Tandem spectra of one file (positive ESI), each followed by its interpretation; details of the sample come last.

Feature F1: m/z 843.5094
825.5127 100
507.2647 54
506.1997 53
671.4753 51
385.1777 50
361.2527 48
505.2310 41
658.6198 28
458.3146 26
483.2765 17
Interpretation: The ion is C48H76O10P+. This ion alone may not settle the call. Observed at 2071 s.

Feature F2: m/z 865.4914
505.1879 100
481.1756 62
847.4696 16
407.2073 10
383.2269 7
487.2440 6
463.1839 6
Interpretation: The ion is C48H75NaO10P+. A better scan would help confirm this. Observed at 2073 s.

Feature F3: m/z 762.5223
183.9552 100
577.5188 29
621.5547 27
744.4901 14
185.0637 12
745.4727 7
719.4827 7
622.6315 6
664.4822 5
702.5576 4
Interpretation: C40H77NO10P+; most likely C40H76NO10P as [M+H]+. No structure assigned. Class: Glycerophospholipids. Estimated probability 0.76. Observed at 2079 s.
Peaks: 185.0637: C5H13O7+; 719.4827: C38H72O10P+ loss of C2H5N; 744.4901: C40H73O10P+•

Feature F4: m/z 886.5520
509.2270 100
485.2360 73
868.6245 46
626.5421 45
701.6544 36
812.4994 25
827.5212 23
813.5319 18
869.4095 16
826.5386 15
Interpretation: Tentative composition C50H81NO10P+. Observed at 2084 s.
Peaks: 509.2270: C26H38O8P+

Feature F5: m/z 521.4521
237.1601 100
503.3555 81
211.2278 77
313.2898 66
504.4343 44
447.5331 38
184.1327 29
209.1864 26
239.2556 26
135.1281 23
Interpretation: The ion is C33H61O4+. A better scan would help confirm this. Much of the strong signal is not assigned to this ion. Observed at 2088 s.

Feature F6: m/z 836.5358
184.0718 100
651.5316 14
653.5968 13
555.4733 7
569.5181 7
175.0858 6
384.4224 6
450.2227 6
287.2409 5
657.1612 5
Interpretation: C46H79NO10P+; most likely C46H78NO10P as [M+H]+. No structure assigned. Class: Glycerophospholipids. Estimated probability 0.73. Observed at 2090 s.
Peaks: 184.0718: C5H15NO4P+; 450.2227: C20H37NO8P+; 555.4733: C37H63O3+; 651.5316: C43H71O4+

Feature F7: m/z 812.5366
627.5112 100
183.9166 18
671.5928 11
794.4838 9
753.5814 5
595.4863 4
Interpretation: A weak lead: PS 38:4, C44H78NO10P, [M+H]+. A better scan would help confirm this. Estimated probability 0.69. Observed at 2098 s.

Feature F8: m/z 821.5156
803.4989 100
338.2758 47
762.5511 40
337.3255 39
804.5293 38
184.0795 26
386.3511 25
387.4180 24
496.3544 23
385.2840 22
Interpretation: Tentative composition C46H76O10P+. What was isolated is the M+2 isotope of that ion. Observed at 2101 s.

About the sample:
Sample origin: Mus musculus
Study design: Lipidomics of mouse lungs during normal postnatal development, comparing post-natal day 7, day 14 and adult animals. Lipid fractions from a modified Folch extraction were analysed by LC-MS/MS.
Method: LC-MS/MS lipidomics, HSS T3 column, Velos Orbitrap, positive mode
Material: lung
Strain: C57BL/6J
Study: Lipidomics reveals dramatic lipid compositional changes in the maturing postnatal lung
